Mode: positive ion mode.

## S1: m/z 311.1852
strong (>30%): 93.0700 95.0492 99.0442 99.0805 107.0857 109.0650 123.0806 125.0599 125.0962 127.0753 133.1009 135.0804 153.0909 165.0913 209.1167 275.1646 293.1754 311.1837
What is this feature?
Ion formula probably C17H27O5+. A better scan would help confirm this. Elutes at 172 s.
Peak formulas, by exact mass: 93.0700 = C7H9+; 95.0492 = C6H7O+; 99.0442 = C5H7O2+; 99.0805 = C6H11O+; 107.0857 = C8H11+; 109.0650 = C7H9O+; 123.0806 = C8H11O+; 125.0599 = C7H9O2+; 125.0962 = C8H13O+; 127.0753 = C7H11O2+; 133.1009 = C10H13+; 135.0804 = C9H11O+; 153.0909 = C9H13O2+; 165.0913 = C10H13O2+; 209.1167 = C12H17O3+; 275.1646 = C17H23O3+; 293.1754 = C17H25O4+; 311.1837 = C17H27O5+ precursor

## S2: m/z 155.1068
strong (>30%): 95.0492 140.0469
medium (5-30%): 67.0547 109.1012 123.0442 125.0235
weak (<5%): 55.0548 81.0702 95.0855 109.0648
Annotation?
C9H15O2+; most likely C9H14O2 as [M+H]+. No structure assigned. Some main peaks are unassigned, so the spectrum may be mixed. Elutes at 166 s.

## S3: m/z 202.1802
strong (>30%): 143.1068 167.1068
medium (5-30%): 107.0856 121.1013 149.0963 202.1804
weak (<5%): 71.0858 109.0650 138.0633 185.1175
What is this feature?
[M]+ of C11H24NO2, probably Hexanoylcholine, CCCCCC(=O)OCC[N+](C)(C)C. Class: Organonitrogen compounds. Elutes at 155 s.
Possible structures for C11H24NO2 [M]+ (probability): Hexanoylcholine, CCCCCC(=O)OCC[N+](C)(C)C (72%); not listed (28%)
Peak formulas, by exact mass: 107.0856 = C8H11+; 109.0650 = C7H9O+; 121.1013 = C9H13+; 143.1068 = C8H15O2+ from *CCOC(=O)CCCCC; 202.1804 = C11H24NO2+ precursor

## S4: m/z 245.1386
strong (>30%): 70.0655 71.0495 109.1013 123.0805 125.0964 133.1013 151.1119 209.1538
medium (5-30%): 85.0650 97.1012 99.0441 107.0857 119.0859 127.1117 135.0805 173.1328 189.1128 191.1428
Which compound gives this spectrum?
Low-mass fragments fit 151.1119 C10H15O+, 127.1117 C8H15O+, 125.0964 C8H13O+, 123.0805 C8H11O+, 109.1013 C8H13+, 107.0857 C8H11+, 99.0441 C5H7O2+, 97.1012 C7H13+, 85.0650 C5H9O+, 71.0495 C4H7O+, 70.0655 C4H8N+. Commonly read as 70.0655 (proline immonium), though other structures fit. Elutes at 152 s.

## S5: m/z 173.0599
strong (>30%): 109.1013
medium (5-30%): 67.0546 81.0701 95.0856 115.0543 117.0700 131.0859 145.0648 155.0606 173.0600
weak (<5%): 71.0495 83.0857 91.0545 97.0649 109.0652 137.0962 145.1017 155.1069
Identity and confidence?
Composition C11H9O2+; not identified further. Some main peaks are unassigned, so the spectrum may be mixed. Elutes at 176 s.

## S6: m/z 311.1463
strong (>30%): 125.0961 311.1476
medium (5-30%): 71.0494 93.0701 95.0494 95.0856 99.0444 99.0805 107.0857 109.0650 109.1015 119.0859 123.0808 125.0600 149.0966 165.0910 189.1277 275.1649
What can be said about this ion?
C14H24NaO6+; most likely C14H24O6 as [M+Na]+. No structure assigned. Elutes at 153 s.
Peak formulas, by exact mass: 71.0494 = C4H7O+; 93.0701 = C7H9+; 95.0494 = C6H7O+; 95.0856 = C7H11+; 99.0444 = C5H7O2+; 99.0805 = C6H11O+; 107.0857 = C8H11+; 109.0650 = C7H9O+; 109.1015 = C8H13+; 119.0859 = C9H11+; 123.0808 = C8H11O+; 125.0600 = C7H9O2+; 125.0961 = C8H13O+; 149.0966 = C10H13O+; 165.0910 = C10H13O2+; 189.1277 = C13H17O+; 311.1476 = C14H24NaO6+ precursor

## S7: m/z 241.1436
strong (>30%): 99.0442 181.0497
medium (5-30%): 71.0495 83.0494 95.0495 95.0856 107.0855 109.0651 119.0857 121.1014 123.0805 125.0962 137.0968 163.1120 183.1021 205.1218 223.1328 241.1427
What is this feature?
C13H21O4+; most likely C13H20O4 as [M+H]+. No structure assigned. Elutes at 166 s.
Peak formulas, by exact mass: 71.0495 = C4H7O+; 83.0494 = C5H7O+; 95.0495 = C6H7O+; 95.0856 = C7H11+; 99.0442 = C5H7O2+; 107.0855 = C8H11+; 109.0651 = C7H9O+; 119.0857 = C9H11+; 121.1014 = C9H13+; 123.0805 = C8H11O+; 125.0962 = C8H13O+; 137.0968 = C9H13O+; 163.1120 = C11H15O+; 183.1021 = C10H15O3+; 205.1218 = C13H17O2+; 223.1328 = C13H19O3+; 241.1427 = C13H21O4+ precursor

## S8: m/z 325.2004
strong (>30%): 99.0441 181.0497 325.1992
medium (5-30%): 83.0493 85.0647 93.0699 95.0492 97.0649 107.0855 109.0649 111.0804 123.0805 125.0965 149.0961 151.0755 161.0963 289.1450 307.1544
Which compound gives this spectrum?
Tentative formulas, best first: C18H29O5+ (90% of fragment height). Under C18H29O5+: assigned ions: 181.0497 C9H9O4+, 161.0963 C11H13O+, 151.0755 C9H11O2+, 149.0961 C10H13O+, 125.0965 C8H13O+, 123.0805 C8H11O+, 111.0804 C7H11O+, 109.0649 C7H9O+, 107.0855 C8H11+, 99.0441 C5H7O2+, 97.0649 C6H9O+, 95.0492 C6H7O+, 93.0699 C7H9+, 85.0647 C5H9O+, 83.0493 C5H7O+. Elutes at 182 s.

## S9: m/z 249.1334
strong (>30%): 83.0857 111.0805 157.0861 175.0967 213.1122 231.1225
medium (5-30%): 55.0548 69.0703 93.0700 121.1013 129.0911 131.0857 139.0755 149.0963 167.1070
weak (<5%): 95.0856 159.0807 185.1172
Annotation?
Tentatively the lipid MG 8:1;O2 (C11H20O6, [M+H]+). Elutes at 152 s.
Peak formulas, by exact mass: 55.0548 = C4H7+; 69.0703 = C5H9+; 83.0857 = C6H11+; 93.0700 = C7H9+; 95.0856 = C7H11+; 111.0805 = C7H11O+; 121.1013 = C9H13+; 129.0911 = C7H13O2+; 131.0857 = C10H11+; 139.0755 = C8H11O2+; 149.0963 = C10H13O+; 157.0861 = C8H13O3+; 159.0807 = C11H11O+; 167.1070 = C10H15O2+; 175.0967 = C8H15O4+; 185.1172 = C10H17O3+; 213.1122 = C11H17O4+; 231.1225 = C11H19O5+

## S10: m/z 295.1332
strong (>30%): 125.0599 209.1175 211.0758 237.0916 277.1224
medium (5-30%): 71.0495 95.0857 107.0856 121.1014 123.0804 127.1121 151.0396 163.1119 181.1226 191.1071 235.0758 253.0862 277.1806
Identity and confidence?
Composition C19H19O3+; not identified further. Elutes at 163 s.
Peak formulas, by exact mass: 71.0495 = C4H7O+; 95.0857 = C7H11+; 107.0856 = C8H11+; 121.1014 = C9H13+; 123.0804 = C8H11O+; 125.0599 = C7H9O2+; 151.0396 = C8H7O3+; 163.1119 = C11H15O+; 191.1071 = C12H15O2+; 211.0758 = C14H11O2+; 235.0758 = C16H11O2+; 237.0916 = C16H13O2+; 253.0862 = C16H13O3+; 277.1224 = C19H17O2+

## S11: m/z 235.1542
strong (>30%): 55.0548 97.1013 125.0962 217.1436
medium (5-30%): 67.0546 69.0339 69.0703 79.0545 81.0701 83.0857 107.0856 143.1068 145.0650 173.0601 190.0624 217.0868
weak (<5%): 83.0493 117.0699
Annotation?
Tentatively the lipid MG 8:0;O (C11H22O5, [M+H]+). Elutes at 154 s.
Peak formulas, by exact mass: 55.0548 = C4H7+; 67.0546 = C5H7+; 69.0339 = C4H5O+; 69.0703 = C5H9+; 79.0545 = C6H7+; 81.0701 = C6H9+; 83.0857 = C6H11+; 97.1013 = C7H13+; 107.0856 = C8H11+; 117.0699 = C9H9+; 125.0962 = C8H13O+; 143.1068 = C8H15O2+; 217.1436 = C11H21O4+

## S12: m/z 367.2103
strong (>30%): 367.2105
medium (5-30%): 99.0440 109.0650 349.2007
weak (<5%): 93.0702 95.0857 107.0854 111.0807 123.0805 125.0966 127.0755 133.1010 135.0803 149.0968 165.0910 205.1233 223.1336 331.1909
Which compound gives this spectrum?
Ion formula probably C18H32NaO6+. Elutes at 182 s.
Peak formulas, by exact mass: 93.0702 = C7H9+; 95.0857 = C7H11+; 99.0440 = C5H7O2+; 107.0854 = C8H11+; 109.0650 = C7H9O+; 111.0807 = C7H11O+; 123.0805 = C8H11O+; 125.0966 = C8H13O+; 127.0755 = C7H11O2+; 133.1010 = C10H13+; 135.0803 = C9H11O+; 149.0968 = C10H13O+; 165.0910 = C10H13O2+; 223.1336 = C13H19O3+; 367.2105 = C18H32NaO6+ precursor

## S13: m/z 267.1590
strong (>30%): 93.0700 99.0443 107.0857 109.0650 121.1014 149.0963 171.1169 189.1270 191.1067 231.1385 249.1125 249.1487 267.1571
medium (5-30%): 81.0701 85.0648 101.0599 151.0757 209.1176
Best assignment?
Losses from the precursor: H2O to 249.1487, 2 H2O to 231.1385, C6H10O4 to 121.1014. Low-mass fragments fit 151.0757 C9H11O2+, 149.0963 C10H13O+, 121.1014 C9H13+, 109.0650 C7H9O+, 107.0857 C8H11+, 101.0599 C5H9O2+, 99.0443 C5H7O2+, 93.0700 C7H9+, 85.0648 C5H9O+, 81.0701 C6H9+. Elutes at 160 s.

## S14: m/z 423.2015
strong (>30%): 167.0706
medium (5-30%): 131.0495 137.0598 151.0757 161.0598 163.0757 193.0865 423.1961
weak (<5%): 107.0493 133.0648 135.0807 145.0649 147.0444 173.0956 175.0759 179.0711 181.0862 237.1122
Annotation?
Tentatively 5,5'-Dimethoxysecoisolariciresinol, COc1cc(CC(CO)C(CO)Cc2cc(OC)c(O)c(OC)c2)cc(OC)c1O (C22H30O8, [M+H]+). Class: Dibenzylbutane lignans. Elutes at 173 s.
Possible structures for C22H30O8 [M+H]+ (probability): 5,5'-Dimethoxysecoisolariciresinol, COc1cc(CC(CO)C(CO)Cc2cc(OC)c(O)c(OC)c2)cc(OC)c1O (56%); COc1cc(CC(O)C(O)CC(O)CCc2cc(OC)c(O)c(OC)c2)ccc1O (4%); not listed (40%)
Peak formulas, by exact mass: 107.0493 = C7H7O+; 131.0495 = C9H7O+; 137.0598 = C8H9O2+; 151.0757 = C9H11O2+; 161.0598 = C10H9O2+; 163.0757 = C10H11O2+; 167.0706 = C9H11O3+; 181.0862 = C10H13O3+; 193.0865 = C11H13O3+

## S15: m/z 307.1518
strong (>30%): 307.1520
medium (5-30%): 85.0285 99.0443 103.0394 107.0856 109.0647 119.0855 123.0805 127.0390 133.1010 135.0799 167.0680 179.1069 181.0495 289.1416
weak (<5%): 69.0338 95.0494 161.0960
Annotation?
C15H24NaO5+; most likely C15H24O5 as [M+Na]+. No structure assigned. Elutes at 165 s.
Peak formulas, by exact mass: 69.0338 = C4H5O+; 85.0285 = C4H5O2+; 95.0494 = C6H7O+; 99.0443 = C5H7O2+; 103.0394 = C4H7O3+; 107.0856 = C8H11+; 109.0647 = C7H9O+; 119.0855 = C9H11+; 123.0805 = C8H11O+; 127.0390 = C6H7O3+; 133.1010 = C10H13+; 135.0799 = C9H11O+; 161.0960 = C11H13O+; 167.0680 = C7H12NaO3+; 179.1069 = C11H15O2+; 181.0495 = C9H9O4+; 289.1416 = C15H22NaO4+; 307.1520 = C15H24NaO5+ precursor

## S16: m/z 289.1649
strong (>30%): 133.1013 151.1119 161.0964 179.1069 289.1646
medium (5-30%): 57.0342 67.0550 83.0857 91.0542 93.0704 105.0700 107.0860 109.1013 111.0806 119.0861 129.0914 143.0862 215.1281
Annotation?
Tentatively the lipid MG 11:2;O2 (C14H24O6, [M+H]+). Elutes at 170 s.
Peak formulas, by exact mass: 57.0342 = C3H5O+; 67.0550 = C5H7+; 83.0857 = C6H11+; 91.0542 = C7H7+; 93.0704 = C7H9+; 105.0700 = C8H9+; 107.0860 = C8H11+; 109.1013 = C8H13+; 111.0806 = C7H11O+; 119.0861 = C9H11+; 129.0914 = C7H13O2+; 133.1013 = C10H13+; 143.0862 = C11H11+; 151.1119 = C10H15O+; 161.0964 = C11H13O+; 179.1069 = C11H15O2+; 215.1281 = C11H19O4+; 289.1646 = C14H25O6+ precursor

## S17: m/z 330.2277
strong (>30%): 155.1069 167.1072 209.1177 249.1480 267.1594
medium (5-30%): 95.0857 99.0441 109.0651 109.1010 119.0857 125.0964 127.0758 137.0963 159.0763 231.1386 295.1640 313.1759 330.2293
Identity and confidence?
C17H32NO5+; most likely C17H28O5 as [M+NH4]+. No structure assigned. Elutes at 180 s.
Possible structures for C17H28O5 [M+NH4]+ (probability): Arteether, CCOC1OC2OC3(C)CCC4C(C)CCC(C1C)C24OO3 (15%); not listed (85%)
Peak formulas, by exact mass: 95.0857 = C7H11+; 99.0441 = C5H7O2+; 109.0651 = C7H9O+; 109.1010 = C8H13+; 119.0857 = C9H11+; 125.0964 = C8H13O+; 127.0758 = C7H11O2+; 137.0963 = C9H13O+; 155.1069 = C9H15O2+; 167.1072 = C10H15O2+; 231.1386 = C15H19O2+; 249.1480 = C15H21O3+; 267.1594 = C15H23O4+; 330.2293 = C17H32NO5+ precursor

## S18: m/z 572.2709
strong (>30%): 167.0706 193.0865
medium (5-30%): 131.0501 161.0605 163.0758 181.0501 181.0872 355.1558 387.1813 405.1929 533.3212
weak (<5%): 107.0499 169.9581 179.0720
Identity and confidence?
[M+NH4]+ of C27H38O12; a weak lead is Ssioriside, COc1cc(CC(CO)C(COC2OCC(O)C(O)C2O)Cc2cc(OC)c(O)c(OC)c2)cc(OC)c1O or something close to it. Class: Lignan glycosides. Elutes at 173 s.
Possible structures for C27H38O12 [M+NH4]+ (probability): Ssioriside, COc1cc(CC(CO)C(COC2OCC(O)C(O)C2O)Cc2cc(OC)c(O)c(OC)c2)cc(OC)c1O (67%); not listed (33%)
Peak formulas, by exact mass: 107.0499 = C7H7O+; 131.0501 = C9H7O+; 161.0605 = C10H9O2+; 163.0758 = C10H11O2+; 167.0706 = C9H11O3+; 181.0501 = C9H9O4+; 193.0865 = C11H13O3+; 405.1929 = C25H27NO4+•

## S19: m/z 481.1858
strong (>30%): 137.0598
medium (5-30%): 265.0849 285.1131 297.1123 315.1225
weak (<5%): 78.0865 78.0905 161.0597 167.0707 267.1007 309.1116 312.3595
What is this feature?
Ion formula probably C27H29O8+. Elutes at 151 s.
Peak formulas, by exact mass: 137.0598 = C8H9O2+; 161.0597 = C10H9O2+; 285.1131 = C17H17O4+; 297.1123 = C18H17O4+; 315.1225 = C18H19O5+

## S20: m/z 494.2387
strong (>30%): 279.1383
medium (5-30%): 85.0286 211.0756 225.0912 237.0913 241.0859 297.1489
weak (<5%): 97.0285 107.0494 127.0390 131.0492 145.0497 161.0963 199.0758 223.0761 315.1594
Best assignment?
C25H36NO9+; most likely C25H32O9 as [M+NH4]+. No structure assigned. Some main peaks are unassigned, so the spectrum may be mixed. Elutes at 159 s.

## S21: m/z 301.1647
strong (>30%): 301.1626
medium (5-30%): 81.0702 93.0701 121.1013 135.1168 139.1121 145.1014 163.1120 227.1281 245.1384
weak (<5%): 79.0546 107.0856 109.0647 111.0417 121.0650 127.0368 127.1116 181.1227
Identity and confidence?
Tentative formulas, best first: C15H25O6+ (92% of fragment height). If right, neutral C15H24O6, [M+H]+. Under C15H25O6+: peaks explained: 245.1384 C12H21O5+, 227.1281 C12H19O4+, 181.1227 C11H17O2+, 163.1120 C11H15O+, 145.1014 C11H13+, 139.1121 C9H15O+, 135.1168 C10H15+, 127.1116 C8H15O+, 121.1013 C9H13+, 121.0650 C8H9O+, 109.0647 C7H9O+, 107.0856 C8H11+, 93.0701 C7H9+, 81.0702 C6H9+, 79.0546 C6H7+. Losses from the precursor: C6H10O5 to 139.1121, C6H12O6 to 121.1013. Elutes at 178 s.

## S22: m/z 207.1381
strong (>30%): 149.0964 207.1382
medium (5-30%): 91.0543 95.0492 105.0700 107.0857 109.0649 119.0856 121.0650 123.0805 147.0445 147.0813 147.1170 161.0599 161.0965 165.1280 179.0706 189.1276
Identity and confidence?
C13H19O2+; most likely C13H18O2 as [M+H]+. No structure assigned. Elutes at 174 s.
Peak formulas, by exact mass: 91.0543 = C7H7+; 95.0492 = C6H7O+; 105.0700 = C8H9+; 107.0857 = C8H11+; 109.0649 = C7H9O+; 119.0856 = C9H11+; 121.0650 = C8H9O+; 123.0805 = C8H11O+; 147.0813 = C10H11O+; 147.1170 = C11H15+; 149.0964 = C10H13O+; 161.0965 = C11H13O+; 165.1280 = C11H17O+; 189.1276 = C13H17O+; 207.1382 = C13H19O2+ precursor

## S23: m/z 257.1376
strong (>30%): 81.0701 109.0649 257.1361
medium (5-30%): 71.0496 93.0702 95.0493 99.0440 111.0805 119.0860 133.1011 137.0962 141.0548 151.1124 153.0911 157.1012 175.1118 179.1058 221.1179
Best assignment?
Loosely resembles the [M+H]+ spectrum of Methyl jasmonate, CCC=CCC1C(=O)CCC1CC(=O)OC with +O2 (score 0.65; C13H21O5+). Tentative formulas, best first: C12H18N4NaO+ (80% of fragment height). Losses from the precursor: C6H10O4 to 111.0805. Low-mass fragments fit 157.1012 C12H13+, 151.1124 C10H15O+, 141.0548 C7H9O3+, 137.0962 C9H13O+, 133.1011 C10H13+, 119.0860 C9H11+, 111.0805 C7H11O+, 109.0649 C7H9O+, 99.0440 C5H7O2+, 95.0493 C6H7O+, 93.0702 C7H9+, 81.0701 C6H9+, 71.0496 C4H7O+. Elutes at 169 s.

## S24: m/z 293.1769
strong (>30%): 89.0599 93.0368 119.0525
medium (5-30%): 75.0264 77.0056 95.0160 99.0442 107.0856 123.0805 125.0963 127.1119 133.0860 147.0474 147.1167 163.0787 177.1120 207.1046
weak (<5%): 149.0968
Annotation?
Low-mass fragments fit 147.1167 C11H15+, 133.0860 C6H13O3+, 127.1119 C8H15O+, 125.0963 C8H13O+, 107.0856 C8H11+, 89.0599 C4H9O2+. Commonly read as 133.0860 (polyethylene glycol unit), 89.0599 (polyethylene glycol unit), though other structures fit. Elutes at 180 s.

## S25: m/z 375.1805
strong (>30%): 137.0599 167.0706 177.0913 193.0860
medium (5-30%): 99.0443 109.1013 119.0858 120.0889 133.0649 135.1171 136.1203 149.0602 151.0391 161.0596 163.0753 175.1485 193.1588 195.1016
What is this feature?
C21H27O6+; most likely C21H26O6 as [M+H]+. No structure assigned. Elutes at 169 s.
Possible structures for C21H26O6 [M+H]+ (probability): Hexahydrocurcumin, COc1cc(CCC(=O)CC(O)CCc2ccc(O)c(OC)c2)ccc1O (15%); C=CCc1cc(OC)c(OC(C)C(O)c2ccc(O)c(OC)c2)c(OC)c1 (8%); not listed (77%)
Peak formulas, by exact mass: 99.0443 = C5H7O2+; 109.1013 = C8H13+; 119.0858 = C9H11+; 133.0649 = C9H9O+; 135.1171 = C10H15+; 137.0599 = C8H9O2+; 149.0602 = C9H9O2+; 151.0391 = C8H7O3+; 161.0596 = C10H9O2+; 163.0753 = C10H11O2+; 167.0706 = C9H11O3+; 175.1485 = C13H19+; 177.0913 = C11H13O2+; 193.0860 = C11H13O3+; 193.1588 = C13H21O+; 195.1016 = C11H15O3+

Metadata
Sample origin: Homo sapiens
MS platform: Q Exactive
Material: skin swab
Project: Pharm vs Control Skin study
Repository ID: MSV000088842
